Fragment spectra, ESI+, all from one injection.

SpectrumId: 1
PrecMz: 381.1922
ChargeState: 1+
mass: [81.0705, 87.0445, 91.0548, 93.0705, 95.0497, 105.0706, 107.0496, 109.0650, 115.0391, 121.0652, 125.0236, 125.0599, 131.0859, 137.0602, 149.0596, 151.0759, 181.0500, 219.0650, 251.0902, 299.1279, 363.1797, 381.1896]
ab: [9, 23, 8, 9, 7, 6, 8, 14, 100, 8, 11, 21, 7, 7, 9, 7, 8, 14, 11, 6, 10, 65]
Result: Formula candidates: C20H29O7+ 0.60. If right, neutral C20H28O7, [M+H]+. If C20H29O7+: fragments: 363.1797 C20H27O6+, 299.1279 C18H19O4+, 219.0650 C12H11O4+, 181.0500 C9H9O4+, 151.0759 C9H11O2+, 149.0596 C9H9O2+, 137.0602 C8H9O2+, 131.0859 C10H11+, 125.0599 C7H9O2+, 125.0236 C6H5O3+, 121.0652 C8H9O+, 115.0391 C5H7O3+, 109.0650 C7H9O+, 107.0496 C7H7O+, 105.0706 C8H9+, 95.0497 C6H7O+, 93.0705 C7H9+, 91.0548 C7H7+, 87.0445 C4H7O2+, 81.0705 C6H9+. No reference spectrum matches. It comes off at 3.7 min.

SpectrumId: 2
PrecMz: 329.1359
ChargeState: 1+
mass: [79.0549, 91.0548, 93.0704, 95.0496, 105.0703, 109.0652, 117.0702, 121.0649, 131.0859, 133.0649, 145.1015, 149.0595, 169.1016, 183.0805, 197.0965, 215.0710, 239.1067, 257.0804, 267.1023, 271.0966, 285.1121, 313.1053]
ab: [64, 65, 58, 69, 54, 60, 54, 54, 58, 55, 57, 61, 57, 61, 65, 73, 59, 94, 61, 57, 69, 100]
ann: ["C6H7+", "C7H7+", "C7H9+", "C6H7O+", "C8H9+", "C7H9O+", "C9H9+", "C8H9O+", "C10H11+ (loss of C7H11NaO5)", "C9H9O+ (loss of C8H13NaO4)", "C11H13+ (loss of C6H9NaO5)", "C9H9O2+ (loss of C8H13NaO3)", "C13H13+ (loss of C4H9NaO5)", "C13H11O+ (loss of C4H11NaO4)", "C14H13O+ (loss of C3H9NaO4)", "C13H11O3+ (loss of C4H11NaO2)", "C16H15O2+ (loss of CH7NaO3)", null, null, null, null, "C16H18NaO5+ (loss of CH4)"]
Result: Ion formula probably C17H22NaO5+. Confidence 0.83. It comes off at 3.7 min.

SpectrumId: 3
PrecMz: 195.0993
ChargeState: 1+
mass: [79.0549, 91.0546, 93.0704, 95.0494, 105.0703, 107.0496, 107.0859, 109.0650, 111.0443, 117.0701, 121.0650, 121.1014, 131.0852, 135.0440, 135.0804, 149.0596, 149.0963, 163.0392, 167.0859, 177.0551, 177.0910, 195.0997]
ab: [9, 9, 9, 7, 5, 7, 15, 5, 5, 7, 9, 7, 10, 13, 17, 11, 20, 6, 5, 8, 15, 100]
ann: ["C6H7+ (loss of C3H9NaO3)", "C7H7+ (loss of C2H9NaO3)", "C7H9+ (loss of C2H7NaO3)", "C6H7O+ (loss of C3H9NaO2)", "C8H9+ (loss of CH7NaO3)", "C7H7O+ (loss of C2H9NaO2)", "C8H11+ (loss of CH5NaO3)", "C7H9O+ (loss of C2H7NaO2)", "C6H7O2+ (loss of C3H9NaO)", "C9H9+ (loss of H7NaO3)", "C8H9O+ (loss of CH7NaO2)", "C9H13+ (loss of H3NaO3)", null, null, "C9H11O+ (loss of H5NaO2)", null, null, null, null, null, null, "C9H16NaO3+ precursor"]
Result: Ion formula probably C9H16NaO3+. Confidence 0.59. It comes off at 3.8 min.

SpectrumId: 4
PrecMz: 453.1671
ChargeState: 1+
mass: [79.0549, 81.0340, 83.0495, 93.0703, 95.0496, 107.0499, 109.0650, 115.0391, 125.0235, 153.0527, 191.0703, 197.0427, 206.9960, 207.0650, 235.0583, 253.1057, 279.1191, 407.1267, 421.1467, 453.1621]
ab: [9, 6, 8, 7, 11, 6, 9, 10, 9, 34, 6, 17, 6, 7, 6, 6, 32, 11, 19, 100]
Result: Neutral losses: C2H6O to 407.1267. By mass alone: 115.0391 C5H7O3+, 107.0499 C7H7O+, 95.0496 C6H7O+, 93.0703 C7H9+, 83.0495 C5H7O+, 81.0340 C5H5O+, 79.0549 C6H7+. No formula scored well. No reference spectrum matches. It comes off at 3.9 min.

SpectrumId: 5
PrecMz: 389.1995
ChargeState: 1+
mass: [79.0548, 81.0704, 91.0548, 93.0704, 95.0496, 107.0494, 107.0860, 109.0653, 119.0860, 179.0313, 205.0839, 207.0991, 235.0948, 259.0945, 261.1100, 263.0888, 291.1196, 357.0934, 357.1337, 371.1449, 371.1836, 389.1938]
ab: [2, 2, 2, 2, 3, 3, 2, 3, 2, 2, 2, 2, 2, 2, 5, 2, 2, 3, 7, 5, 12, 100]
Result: By mass alone: 119.0860 C9H11+, 109.0653 C7H9O+, 107.0860 C8H11+, 95.0496 C6H7O+, 93.0704 C7H9+, 91.0548 C7H7+, 81.0704 C6H9+, 79.0548 C6H7+. No formula scored well. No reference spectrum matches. It comes off at 4.0 min.

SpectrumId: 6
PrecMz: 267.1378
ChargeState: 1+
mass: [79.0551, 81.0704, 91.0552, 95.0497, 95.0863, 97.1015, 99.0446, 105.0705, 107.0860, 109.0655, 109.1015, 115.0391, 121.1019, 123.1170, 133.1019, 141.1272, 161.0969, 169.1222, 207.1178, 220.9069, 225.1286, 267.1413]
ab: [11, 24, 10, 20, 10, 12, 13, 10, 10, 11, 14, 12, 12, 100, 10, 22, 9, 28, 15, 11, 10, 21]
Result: Ion formula probably C18H19O2+. It comes off at 4.1 min.

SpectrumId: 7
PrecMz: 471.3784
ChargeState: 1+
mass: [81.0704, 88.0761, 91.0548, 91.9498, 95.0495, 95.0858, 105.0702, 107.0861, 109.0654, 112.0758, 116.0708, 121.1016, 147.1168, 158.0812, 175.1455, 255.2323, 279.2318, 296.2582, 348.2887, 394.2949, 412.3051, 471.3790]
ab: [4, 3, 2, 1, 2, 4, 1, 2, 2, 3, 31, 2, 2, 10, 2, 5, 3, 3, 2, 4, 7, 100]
ann: ["C6H9+", "C4H10NO+", "C7H7+", null, "C6H7O+", "C7H11+", "C8H9+", "C8H11+", "C7H9O+", "C6H10NO+", "C5H10NO2+", "C9H13+", "C11H15+", "C7H12NO3+", null, "C16H31O2+", "C18H31O2+ (loss of C8H20N2O3)", "C18H34NO2+ (loss of C8H17NO3)", null, "C23H40NO4+ (loss of C3H11NO)", "C23H42NO5+ (loss of C3H9N)", "C26H51N2O5+ precursor"]
Result: Ion formula probably C26H51N2O5+. Confidence 0.65. It comes off at 4.2 min.

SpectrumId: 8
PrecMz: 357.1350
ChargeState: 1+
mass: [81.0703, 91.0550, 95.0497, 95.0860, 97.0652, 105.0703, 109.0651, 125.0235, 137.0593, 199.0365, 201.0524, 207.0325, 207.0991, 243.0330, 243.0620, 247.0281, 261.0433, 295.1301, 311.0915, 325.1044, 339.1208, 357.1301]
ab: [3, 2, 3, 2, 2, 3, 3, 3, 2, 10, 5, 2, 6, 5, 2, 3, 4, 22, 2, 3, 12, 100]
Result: By mass alone: 105.0703 C8H9+, 97.0652 C6H9O+, 95.0860 C7H11+, 95.0497 C6H7O+, 91.0550 C7H7+, 81.0703 C6H9+. No formula scored well. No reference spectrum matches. It comes off at 4.3 min.

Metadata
Organism or sample type: Stachytarpheta cayennensis
MS platform: Q Exactive
Sample: material: plant; latitude and longitude as deposited: 21.64 N, 158.07 W; extract: methanol-water (4:1); method: C18 reverse phase, positive mode, Q Exactive
Data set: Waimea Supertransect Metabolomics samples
